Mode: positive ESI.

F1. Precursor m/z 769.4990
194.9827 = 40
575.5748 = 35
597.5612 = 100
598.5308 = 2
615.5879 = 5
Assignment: Ion formula probably C40H75NaO10P+. This ion alone may not settle the call. RT = 43.0 min

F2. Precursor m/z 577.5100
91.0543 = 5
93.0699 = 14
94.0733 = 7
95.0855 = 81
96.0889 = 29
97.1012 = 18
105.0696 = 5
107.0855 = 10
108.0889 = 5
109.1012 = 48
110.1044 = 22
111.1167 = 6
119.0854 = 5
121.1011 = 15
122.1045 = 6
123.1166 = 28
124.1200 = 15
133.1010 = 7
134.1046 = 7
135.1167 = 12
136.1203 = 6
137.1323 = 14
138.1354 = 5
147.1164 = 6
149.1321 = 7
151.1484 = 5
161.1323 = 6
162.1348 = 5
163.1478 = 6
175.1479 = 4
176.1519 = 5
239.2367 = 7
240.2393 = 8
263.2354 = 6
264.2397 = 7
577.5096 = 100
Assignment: By mass alone: 163.1478 C12H19+, 161.1323 C12H17+, 151.1484 C11H19+, 149.1321 C11H17+, 147.1164 C11H15+, 137.1323 C10H17+, 135.1167 C10H15+, 133.1010 C10H13+, 123.1166 C9H15+, 121.1011 C9H13+, 119.0854 C9H11+, 111.1167 C8H15+, 109.1012 C8H13+, 107.0855 C8H11+, 105.0696 C8H9+, 97.1012 C7H13+, 95.0855 C7H11+, 93.0699 C7H9+, 91.0543 C7H7+. RT = 43.1 min

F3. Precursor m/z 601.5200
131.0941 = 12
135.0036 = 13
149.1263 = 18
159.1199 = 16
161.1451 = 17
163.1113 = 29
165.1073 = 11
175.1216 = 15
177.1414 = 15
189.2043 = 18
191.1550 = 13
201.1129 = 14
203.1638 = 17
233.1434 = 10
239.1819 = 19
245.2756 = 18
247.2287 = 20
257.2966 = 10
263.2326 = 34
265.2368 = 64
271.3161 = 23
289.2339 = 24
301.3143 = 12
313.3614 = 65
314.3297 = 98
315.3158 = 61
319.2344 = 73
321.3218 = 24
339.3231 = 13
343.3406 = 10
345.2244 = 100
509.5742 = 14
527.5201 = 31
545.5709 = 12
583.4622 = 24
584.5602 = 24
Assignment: Ion formula probably C39H69O4+. A better scan would help confirm this. Some main peaks are unassigned, so the spectrum may be mixed. RT = 43.1 min

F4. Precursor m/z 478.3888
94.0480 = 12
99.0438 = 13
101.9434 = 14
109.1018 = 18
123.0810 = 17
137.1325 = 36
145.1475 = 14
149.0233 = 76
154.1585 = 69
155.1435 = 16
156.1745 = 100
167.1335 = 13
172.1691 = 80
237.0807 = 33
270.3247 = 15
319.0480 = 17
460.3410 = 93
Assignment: By mass alone: 156.1745 C10H22N+, 155.1435 C10H19O+, 154.1585 C10H20N+, 137.1325 C10H17+, 123.0810 C8H11O+, 109.1018 C8H13+. RT = 43.1 min

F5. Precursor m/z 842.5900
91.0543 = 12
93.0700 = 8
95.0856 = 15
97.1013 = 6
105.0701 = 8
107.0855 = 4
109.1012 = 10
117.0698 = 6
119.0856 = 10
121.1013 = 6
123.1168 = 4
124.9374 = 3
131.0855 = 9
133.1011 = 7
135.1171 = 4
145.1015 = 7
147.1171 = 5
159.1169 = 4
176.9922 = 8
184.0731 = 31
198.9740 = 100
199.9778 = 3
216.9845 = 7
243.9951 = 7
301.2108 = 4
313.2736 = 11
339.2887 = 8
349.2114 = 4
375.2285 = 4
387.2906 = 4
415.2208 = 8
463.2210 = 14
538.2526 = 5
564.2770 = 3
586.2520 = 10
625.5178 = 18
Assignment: A weak lead: PC 38:4;O2, C46H84NO10P, [M+H]+. This spectrum alone may not be enough to confirm it. Estimated probability 0.55. RT = 43.1 min.
Peak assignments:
- 91.0543 C7H7+
- 93.0700 C7H9+
- 95.0856 C7H11+
- 97.1013 C7H13+
- 105.0701 C8H9+
- 109.1012 C8H13+
- 117.0698 C9H9+
- 119.0856 C9H11+
- 121.1013 C9H13+
- 123.1168 C9H15+
- 131.0855 C10H11+
- 133.1011 C10H13+
- 135.1171 C10H15+
- 145.1015 C11H13+
- 147.1171 C11H15+
- 159.1169 C12H15+
- 184.0731 C5H15NO4P+
- 313.2736 C19H37O3+
- 339.2887 C21H39O3+
- 387.2906 C25H39O3+

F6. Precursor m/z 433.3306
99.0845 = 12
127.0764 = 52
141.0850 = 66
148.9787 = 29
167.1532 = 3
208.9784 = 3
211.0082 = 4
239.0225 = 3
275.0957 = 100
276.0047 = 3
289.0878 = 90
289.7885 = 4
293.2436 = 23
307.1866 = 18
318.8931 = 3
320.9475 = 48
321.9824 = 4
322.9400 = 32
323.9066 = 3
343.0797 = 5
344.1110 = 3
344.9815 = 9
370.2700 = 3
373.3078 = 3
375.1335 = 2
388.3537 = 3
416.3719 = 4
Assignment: Ion formula probably C27H45O4+. A better scan would help confirm this. Some main peaks are unassigned, so the spectrum may be mixed. RT = 43.2 min

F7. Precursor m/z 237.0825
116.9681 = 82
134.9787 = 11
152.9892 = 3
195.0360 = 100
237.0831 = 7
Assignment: Likely calcium adduct ion: CaC8H21O3S+. Estimated probability 0.93. RT = 43.6 min

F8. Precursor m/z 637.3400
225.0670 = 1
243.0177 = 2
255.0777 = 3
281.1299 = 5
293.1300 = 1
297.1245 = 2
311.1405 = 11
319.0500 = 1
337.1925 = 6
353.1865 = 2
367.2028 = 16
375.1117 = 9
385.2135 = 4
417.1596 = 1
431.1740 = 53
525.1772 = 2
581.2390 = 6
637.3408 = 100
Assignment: Tentative formulas, best first: C34H55O7P2+ (score 0.38, explains 88%). RT = 43.6 min

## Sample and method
Source: Mus musculus
MS platform: LTQ Orbitrap Velos
Study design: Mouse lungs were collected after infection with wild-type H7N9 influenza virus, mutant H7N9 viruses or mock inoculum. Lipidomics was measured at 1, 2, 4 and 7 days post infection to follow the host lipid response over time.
Method: lipidomics LC-MS/MS positive mode, LTQ Orbitrap Velos
Time: 1 days
Treatment: mock infection (PBS)
Material: lung
Dataset: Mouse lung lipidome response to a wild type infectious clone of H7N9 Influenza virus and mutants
Keywords: omics, lipidomics, H7N9
Accession: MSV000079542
